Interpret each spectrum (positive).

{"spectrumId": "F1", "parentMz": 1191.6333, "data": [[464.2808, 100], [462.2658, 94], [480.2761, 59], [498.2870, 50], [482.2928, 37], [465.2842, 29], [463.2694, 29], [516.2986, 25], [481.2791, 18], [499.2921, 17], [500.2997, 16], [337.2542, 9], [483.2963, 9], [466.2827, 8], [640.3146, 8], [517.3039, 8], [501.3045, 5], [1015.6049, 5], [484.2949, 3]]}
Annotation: Best ion formula, uncertain: C60H96NaO22+. Another ion of the same compound would help confirm this. Elutes at 4.3 min.

{"spectrumId": "F2", "parentMz": 190.0502, "data": [[162.0548, 100, "C9H8NO2+"], [144.0464, 14], [163.0538, 10], [116.0447, 7], [134.0591, 6, "C8H8NO+"], [190.0509, 4, "C10H8NO3+ (precursor)"]]}
Annotation: Likely Kynurenic acid, O=C(O)c1cc(=O)c2ccccc2[nH]1 (C10H7NO3, [M+H]+). Elutes at 1.2 min.
Structure candidates for C10H7NO3 [M+H]+, most likely first: Kynurenic acid, O=C(O)c1cc(=O)c2ccccc2[nH]1: 80%; 8-hydroxy-2-quinolinecarboxylic acid, O=C(O)c1ccc2cccc(O)c2n1: 5%; other: 15%

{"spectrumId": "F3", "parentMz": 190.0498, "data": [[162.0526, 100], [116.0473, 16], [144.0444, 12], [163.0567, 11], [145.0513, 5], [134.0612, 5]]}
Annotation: Ion formula C10H8NO3+; adduct and structure open. This scan alone may not settle the call. Elutes at 1.5 min.

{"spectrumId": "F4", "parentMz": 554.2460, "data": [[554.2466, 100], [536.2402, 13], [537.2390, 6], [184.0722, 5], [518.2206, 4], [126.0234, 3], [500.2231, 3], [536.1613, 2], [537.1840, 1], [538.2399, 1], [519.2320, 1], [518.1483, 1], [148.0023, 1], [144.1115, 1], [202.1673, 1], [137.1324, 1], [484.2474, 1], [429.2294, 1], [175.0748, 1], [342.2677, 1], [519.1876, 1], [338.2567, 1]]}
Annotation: By mass alone: 144.1115 C6H14N3O+, 137.1324 C10H17+. Elutes at 4.3 min.

{"spectrumId": "F5", "parentMz": 459.1820, "data": [[316.1564, 100, "C15H26NO4S+"], [126.0213, 52, "C2H8NO3S+"], [288.1643, 32, "C14H26NO3S+"], [334.1667, 22, "C15H28NO5S+"], [180.1730, 18, "C12H22N+"], [317.1572, 17], [226.1836, 16], [306.1715, 12, "C14H28NO4S+"], [163.1467, 9, "C12H19+"], [335.1740, 9], [289.1644, 7], [181.1540, 6], [121.1038, 6], [252.1982, 5], [128.0150, 5, "C5H6NOS+"], [209.1429, 5], [270.2021, 5], [250.1671, 4], [191.1418, 4], [109.1008, 4], [147.1180, 4], [318.1413, 4]]}
Annotation: C17H35N2O8S2+; most likely C17H34N2O8S2 as [M+H]+. No structure assigned. Elutes at 3.2 min.
Structure candidates for C17H34N2O8S2 [M+H]+, most likely first: O=C(CCCCCCCCCCCC(=O)NCCS(=O)(=O)O)NCCS(=O)(=O)O (in silico): 20%; other: 80%

{"spectrumId": "F6", "parentMz": 443.1499, "data": [[193.1228, 100, "C12H17O2+"], [147.1168, 76, "C11H15+"], [126.0229, 31], [175.1091, 20, "C10H16NaO+"], [133.1003, 14, "C10H13+"], [148.1187, 13], [318.1389, 13], [165.1226, 11], [290.1382, 10], [105.0677, 9], [194.1253, 8], [137.1350, 7], [133.0689, 6], [193.0610, 6], [120.0908, 6], [151.0973, 6, "C6H15O4+"], [166.1275, 6], [319.1385, 6], [145.0982, 5], [251.0818, 5], [387.0945, 5], [220.0548, 5]]}
Annotation: Best ion formula, uncertain: C18H28NaO11+. Another ion of the same compound would help confirm this. Elutes at 2.5 min.

{"spectrumId": "F7", "parentMz": 190.0491, "data": [[162.0546, 100, "C9H8NO2+"], [116.0480, 13, "C8H6N+"], [144.0452, 11, "C9H6NO+"], [163.0595, 10], [134.0588, 7, "C8H8NO+"]]}
Annotation: Likely Kynurenic acid, O=C(O)c1cc(=O)c2ccccc2[nH]1 (C10H7NO3, [M+H]+). Likely class: Quinolines and derivatives. Elutes at 1.5 min.
Structure candidates for C10H7NO3 [M+H]+, most likely first: Kynurenic acid, O=C(O)c1cc(=O)c2ccccc2[nH]1: 80%; 8-hydroxy-2-quinolinecarboxylic acid, O=C(O)c1ccc2cccc(O)c2n1: 5%; other: 15%

{"spectrumId": "F8", "parentMz": 445.1663, "data": [[302.1409, 100, "C14H24NO4S+"], [126.0214, 78, "C2H8NO3S+"], [274.1456, 40, "C13H24NO3S+"], [149.1335, 34, "C11H17+"], [320.1538, 19, "C14H26NO5S+"], [195.1367, 19, "C12H19O2+"], [292.1571, 18, "C13H26NO4S+"], [303.1467, 14], [275.1510, 12], [256.1925, 11, "C14H26NO3+"], [147.1168, 10, "C11H15+"], [177.1231, 9, "C7H17N2O3+"], [121.0967, 9, "C4H13N2O2+"], [293.1659, 8], [193.1196, 8, "C7H17N2O4+"], [109.0658, 7, "C7H9O+"], [304.1436, 6], [175.1124, 6, "C12H15O+"], [135.1174, 6, "C10H15+"], [149.0946, 6, "C10H13O+"], [95.0851, 6, "C7H11+"], [167.1217, 5]]}
Annotation: C16H33N2O8S2+; most likely C16H32N2O8S2 as [M+H]+. No structure assigned. Elutes at 2.8 min.
Structure candidates for C16H32N2O8S2 [M+H]+, most likely first: O=C(CCCCCCCCCCC(=O)NCCS(=O)(=O)O)NCCS(=O)(=O)O (in silico): 20%; other: 80%

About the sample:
Source given for the study: animalia
Instrument: maXis
Preparation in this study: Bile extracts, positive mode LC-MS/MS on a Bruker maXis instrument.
Method: positive mode LC-MS/MS, maXis
Material: bile
Dataset: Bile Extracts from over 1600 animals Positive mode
Tags: Bile Acids, Animals, Bile Salts
Repository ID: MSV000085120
